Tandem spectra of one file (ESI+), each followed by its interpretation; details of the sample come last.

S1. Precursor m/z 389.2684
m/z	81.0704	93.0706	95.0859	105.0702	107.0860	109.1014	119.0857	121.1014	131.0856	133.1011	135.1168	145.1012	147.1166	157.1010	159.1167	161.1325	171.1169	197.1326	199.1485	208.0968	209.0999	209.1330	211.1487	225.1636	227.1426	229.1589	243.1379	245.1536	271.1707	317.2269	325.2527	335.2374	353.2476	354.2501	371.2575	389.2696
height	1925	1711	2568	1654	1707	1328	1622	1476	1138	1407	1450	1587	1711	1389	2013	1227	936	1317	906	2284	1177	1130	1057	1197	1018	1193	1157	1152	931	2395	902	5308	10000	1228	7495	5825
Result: Likely CC(CCC(=O)O)C1CCC2C3C(O)C(O)C4CC(O)CCC4(C)C3CC(O)C12C or a close isomer (C24H40O6, [M+H-2H2O]+). Class: Steroids and steroid derivatives. Estimated probability 0.82. Eluted at 4.6 min.
Chance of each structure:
- 3beta,7alpha,12alpha-Trihydroxychol-5-en-24-oic Acid, CC(CCC(=O)O)C1CCC2C3C(O)C=C4CC(O)CCC4(C)C3CC(O)C12C as [M+H-H2O]+: 0.11
- CC(CCC(=O)O)C1CCC2C3C(O)C(O)C4CC(O)CCC4(C)C3CC(O)C12C as [M+H-2H2O]+: 0.05
- CC(CCC(=O)O)C1CCC2C3C(=O)C(O)C4CC(O)CCC4(C)C3CCC12C as [M+H-H2O]+: 0.04
- something else: 0.80
Assigned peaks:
- m/z 389.2696 C24H37O4+ (precursor)
- m/z 371.2575 C24H35O3+ loss of H2O
- m/z 353.2476 C24H33O2+ loss of 2 H2O
- m/z 335.2374 C24H31O+ loss of 3 H2O
- m/z 325.2527 C23H33O+ loss of CH2O2 + H2O
- m/z 317.2269 C24H29+ loss of H8O4
- m/z 271.1707 C18H23O2+
- m/z 245.1536 C16H21O2+
- m/z 243.1379 C16H19O2+
- m/z 229.1589 C16H21O+
- m/z 227.1426 C16H19O+
- m/z 225.1636 C17H21+
- m/z 211.1487 C16H19+
- m/z 209.1330 C16H17+
- m/z 199.1485 C15H19+
- m/z 197.1326 C15H17+
- m/z 171.1169 C13H15+
- m/z 161.1325 C12H17+
- m/z 159.1167 C12H15+
- m/z 157.1010 C12H13+
- m/z 147.1166 C11H15+
- m/z 145.1012 C11H13+
- m/z 135.1168 C10H15+
- m/z 133.1011 C10H13+
- m/z 131.0856 C10H11+
- m/z 121.1014 C9H13+
- m/z 119.0857 C9H11+
- m/z 109.1014 C8H13+
- m/z 107.0860 C8H11+
- m/z 105.0702 C8H9+
- m/z 95.0859 C7H11+
- m/z 93.0706 C7H9+
- m/z 81.0704 C6H9+

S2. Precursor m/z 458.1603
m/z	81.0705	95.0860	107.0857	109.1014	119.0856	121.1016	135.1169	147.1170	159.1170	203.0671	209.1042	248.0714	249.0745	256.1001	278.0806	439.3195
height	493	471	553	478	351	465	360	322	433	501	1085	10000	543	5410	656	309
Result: Fragments with one fitting formula: 107.0857 C8H11+. Tentative formulas, best first: C19H28N3O8S+ (97% of fragment height). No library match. Eluted at 4.7 min.

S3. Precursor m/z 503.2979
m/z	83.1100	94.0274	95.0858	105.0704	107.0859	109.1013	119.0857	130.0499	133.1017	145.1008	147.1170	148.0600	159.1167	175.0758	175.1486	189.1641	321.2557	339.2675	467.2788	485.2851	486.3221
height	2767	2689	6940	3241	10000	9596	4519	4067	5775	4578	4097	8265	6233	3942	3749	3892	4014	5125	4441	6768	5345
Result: Ion formula probably C27H44NaO7+. Estimated probability 0.74. Eluted at 4.7 min.
Assigned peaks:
- m/z 189.1641 C14H21+
- m/z 175.1486 C13H19+
- m/z 175.0758 C11H11O2+
- m/z 159.1167 C12H15+
- m/z 147.1170 C11H15+
- m/z 145.1008 C11H13+
- m/z 133.1017 C10H13+
- m/z 119.0857 C9H11+
- m/z 109.1013 C8H13+
- m/z 107.0859 C8H11+
- m/z 105.0704 C8H9+
- m/z 95.0858 C7H11+

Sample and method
Species: Rattus norvegicus
MS platform: Q Exactive
Preparation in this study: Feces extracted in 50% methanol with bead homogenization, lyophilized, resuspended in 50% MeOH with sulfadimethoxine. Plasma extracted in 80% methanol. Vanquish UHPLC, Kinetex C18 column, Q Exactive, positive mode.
Latitude and longitude as deposited: 42.06 N, 87.67 W
Strain: Sprague Dawley
Method: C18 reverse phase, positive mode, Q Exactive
Time: time point 2
Material: feces
Extract: methanol-water methanol-water (1:1)
Treatment: prebiotic diet (GOS and polydextrose)
Dataset: ONR Primary - Stool and Plasma
